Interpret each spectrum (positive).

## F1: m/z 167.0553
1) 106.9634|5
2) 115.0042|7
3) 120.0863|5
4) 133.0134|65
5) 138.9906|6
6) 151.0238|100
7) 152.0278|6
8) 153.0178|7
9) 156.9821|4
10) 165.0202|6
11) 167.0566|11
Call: Fragments: 151.0238 C4H7O6+, 133.0134 C4H5O5+, 115.0042 C4H3O4+. Tentative composition C5H11O6+. Elutes at 7.9 min.
Possible structures for C5H10O6 [M+H]+ (probability): Xylonic acid, O=C(O)C(O)C(O)C(O)CO, p=0.19 | Xylan,Birch, OC1OC(O)C(O)C(O)C1O, p=0.05 | none of these, p=0.76

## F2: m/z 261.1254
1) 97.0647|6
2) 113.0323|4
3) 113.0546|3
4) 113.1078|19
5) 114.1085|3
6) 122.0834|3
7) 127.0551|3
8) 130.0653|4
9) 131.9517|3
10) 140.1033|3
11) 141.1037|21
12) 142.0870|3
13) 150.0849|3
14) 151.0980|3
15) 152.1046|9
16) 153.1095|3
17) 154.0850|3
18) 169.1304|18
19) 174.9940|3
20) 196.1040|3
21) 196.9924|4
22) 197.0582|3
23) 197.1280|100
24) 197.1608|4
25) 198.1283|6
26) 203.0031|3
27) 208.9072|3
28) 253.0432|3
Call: Tentative composition C14H17N2O3+. A better scan would help confirm this. Elutes at 8.2 min.

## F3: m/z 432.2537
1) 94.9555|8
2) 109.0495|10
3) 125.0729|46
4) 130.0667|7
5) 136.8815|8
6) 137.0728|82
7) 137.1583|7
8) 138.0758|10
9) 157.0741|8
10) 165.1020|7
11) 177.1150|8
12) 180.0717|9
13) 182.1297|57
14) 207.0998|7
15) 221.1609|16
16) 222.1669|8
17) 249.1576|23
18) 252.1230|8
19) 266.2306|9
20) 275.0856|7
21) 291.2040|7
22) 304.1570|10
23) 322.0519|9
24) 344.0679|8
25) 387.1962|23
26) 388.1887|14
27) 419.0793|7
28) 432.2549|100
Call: Precursor loses C2H7N to 387.1962. Elutes at 8.3 min.

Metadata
Study organism: Colostethus panamansis
MS platform: maXis
Extract: ethyl acetate
Medium: R2A broth
Setting: ventral skin
Dataset: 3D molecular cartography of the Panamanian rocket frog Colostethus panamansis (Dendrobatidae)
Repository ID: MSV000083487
